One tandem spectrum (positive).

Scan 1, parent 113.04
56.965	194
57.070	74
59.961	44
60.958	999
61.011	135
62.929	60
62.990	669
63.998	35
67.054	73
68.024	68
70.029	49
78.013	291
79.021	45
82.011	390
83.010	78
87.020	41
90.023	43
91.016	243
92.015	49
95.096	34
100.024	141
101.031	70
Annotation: No confident match or formula. RT = 34.8 min

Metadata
MS platform: Q Exactive
Method: MS/MS fragmentation, positive mode
Run type: standard
Material: metabolite standard mixture 3 (sugars, organic acids, phosphates, nucleotides)
Study: Glasgow Polyomics Metabolite Standards (mainly amino acid, sugar, nucleotide, and TCA cycle metabolism) measured with pHILIC and HILIC gradients
